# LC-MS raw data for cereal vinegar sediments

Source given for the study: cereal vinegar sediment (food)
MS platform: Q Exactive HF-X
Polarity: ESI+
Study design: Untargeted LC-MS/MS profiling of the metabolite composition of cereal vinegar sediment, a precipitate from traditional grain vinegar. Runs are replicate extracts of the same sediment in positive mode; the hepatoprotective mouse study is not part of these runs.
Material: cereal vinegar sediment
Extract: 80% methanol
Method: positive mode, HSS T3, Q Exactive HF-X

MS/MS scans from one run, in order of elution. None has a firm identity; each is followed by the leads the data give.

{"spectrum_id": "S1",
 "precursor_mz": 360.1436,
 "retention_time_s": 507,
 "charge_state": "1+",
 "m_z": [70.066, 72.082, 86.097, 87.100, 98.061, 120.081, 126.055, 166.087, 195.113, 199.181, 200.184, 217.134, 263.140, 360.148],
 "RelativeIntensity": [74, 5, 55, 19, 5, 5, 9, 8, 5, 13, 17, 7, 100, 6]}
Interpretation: Ion formula probably C19H22NO6+. The call may need more than this one scan.

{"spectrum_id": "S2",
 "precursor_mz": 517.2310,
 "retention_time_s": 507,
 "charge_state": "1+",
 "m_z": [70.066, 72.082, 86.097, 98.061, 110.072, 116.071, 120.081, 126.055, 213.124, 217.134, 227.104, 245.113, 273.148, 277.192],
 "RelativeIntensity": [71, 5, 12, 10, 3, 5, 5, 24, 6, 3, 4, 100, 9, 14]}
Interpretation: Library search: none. No formula scored well. By mass alone: 126.055 C6H8NO2+, 116.071 C5H10NO2+, 98.061 C5H8NO+, 86.097 C5H12N+, 70.066 C4H8N+.

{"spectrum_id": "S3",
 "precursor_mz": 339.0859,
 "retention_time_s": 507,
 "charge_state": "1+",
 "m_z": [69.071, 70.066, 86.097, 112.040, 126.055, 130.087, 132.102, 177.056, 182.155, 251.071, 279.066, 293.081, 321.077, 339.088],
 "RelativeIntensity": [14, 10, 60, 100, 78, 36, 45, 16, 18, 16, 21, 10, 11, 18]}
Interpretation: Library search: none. Candidate ion formulas, none certain: C11H19N2O8S+ (92% of fragment height). The first would be C11H18N2O8S as [M+H]+. Under C11H19N2O8S+: main product ions: 321.077 C11H17N2O7S+, 293.081 C10H17N2O6S+, 279.066 C9H15N2O6S+, 251.071 C8H15N2O5S+, 177.056 C10H9O3+, 132.102 C6H14NO2+, 130.087 C6H12NO2+, 126.055 C6H8NO2+, 112.040 C5H6NO2+, 86.097 C5H12N+, 70.066 C4H8N+, 69.071 C5H9+. Losses from the precursor: H2O to 321.077, CH2O2 to 293.081, C2H4O2 to 279.066.

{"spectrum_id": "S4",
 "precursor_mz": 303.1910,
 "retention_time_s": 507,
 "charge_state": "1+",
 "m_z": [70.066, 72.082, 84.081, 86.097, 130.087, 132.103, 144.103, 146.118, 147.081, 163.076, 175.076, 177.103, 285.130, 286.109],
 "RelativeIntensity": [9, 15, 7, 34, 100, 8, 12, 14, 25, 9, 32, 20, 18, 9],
 "ion": ["C4H8N+", "C4H10N+", "C5H10N+", "C5H12N+", "C6H12NO2+", "C6H14NO2+", "C7H14NO2+", "C7H16NO2+", "C10H11O+", "C10H11O2+", "C11H11O2+", "", "", ""]}
Interpretation: Ion formula probably C14H27N2O5+. The call may need more than this one scan. Confidence 0.72.

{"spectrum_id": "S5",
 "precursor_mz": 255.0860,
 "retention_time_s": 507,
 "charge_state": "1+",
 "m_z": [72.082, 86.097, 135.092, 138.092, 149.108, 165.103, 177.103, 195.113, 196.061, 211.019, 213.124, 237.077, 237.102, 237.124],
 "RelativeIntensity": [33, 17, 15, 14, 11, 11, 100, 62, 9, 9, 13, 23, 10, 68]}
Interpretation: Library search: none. No formula scored well. Losses from the precursor: H2O to 237.077. By mass alone: 135.092 C8H11N2+, 72.082 C4H10N+.

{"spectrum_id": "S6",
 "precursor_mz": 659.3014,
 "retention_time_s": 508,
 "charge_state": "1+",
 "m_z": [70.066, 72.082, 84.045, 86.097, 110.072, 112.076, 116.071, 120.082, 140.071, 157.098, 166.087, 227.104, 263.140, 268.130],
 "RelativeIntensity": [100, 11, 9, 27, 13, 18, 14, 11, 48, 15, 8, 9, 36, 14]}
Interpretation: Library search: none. No formula scored well. By mass alone: 166.087 C9H12NO2+, 157.098 C7H13N2O2+, 140.071 C7H10NO2+, 120.082 C8H10N+, 116.071 C5H10NO2+, 112.076 C6H10NO+, 110.072 C5H8N3+, 86.097 C5H12N+, 84.045 C4H6NO+, 70.066 C4H8N+.

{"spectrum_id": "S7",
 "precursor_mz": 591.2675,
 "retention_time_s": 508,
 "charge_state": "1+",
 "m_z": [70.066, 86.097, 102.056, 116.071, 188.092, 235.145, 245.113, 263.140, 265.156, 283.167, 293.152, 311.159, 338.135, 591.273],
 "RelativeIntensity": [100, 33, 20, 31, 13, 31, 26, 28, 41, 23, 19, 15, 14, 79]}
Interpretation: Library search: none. Candidate ion formulas, none certain: C31H40N2NaO8+ (94% of fragment height). By mass alone: 116.071 C5H10NO2+, 102.056 C4H8NO2+, 86.097 C5H12N+, 70.066 C4H8N+.

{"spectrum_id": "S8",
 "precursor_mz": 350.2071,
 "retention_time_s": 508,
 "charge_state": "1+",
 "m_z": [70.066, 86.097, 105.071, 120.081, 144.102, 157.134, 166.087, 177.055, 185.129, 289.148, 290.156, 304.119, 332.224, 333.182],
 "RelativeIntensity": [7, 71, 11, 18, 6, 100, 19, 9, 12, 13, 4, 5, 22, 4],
 "ion": ["C4H8N+", "C5H12N+", "C8H9+", "C8H10N+", "C7H14NO2+", "C8H17N2O+", "C9H12NO2+", "C10H9O3+", "C9H17N2O2+", "", "", "", "", "C18H25N2O4+ (loss of NH3)"]}
Interpretation: [M+H]+ of C18H27N3O4; a weak lead is Ala-Leu-Phe, CC(C)CC(NC(=O)C(C)N)C(=O)NC(Cc1ccccc1)C(=O)O or something close to it. Confidence 0.51.
Structure candidates for C18H27N3O4 [M+H]+, most likely first: 8% Ala-Ile-Phe, CCC(C)C(NC(=O)C(C)N)C(=O)NC(Cc1ccccc1)C(=O)O; 7% Ala-Leu-Phe, CC(C)CC(NC(=O)C(C)N)C(=O)NC(Cc1ccccc1)C(=O)O; 4% Ile-Ala-Phe, CCC(C)C(N)C(=O)NC(C)C(=O)NC(Cc1ccccc1)C(=O)O; 3% Leu-Ala-Phe, CC(C)CC(N)C(=O)NC(C)C(=O)NC(Cc1ccccc1)C(=O)O; 78% other
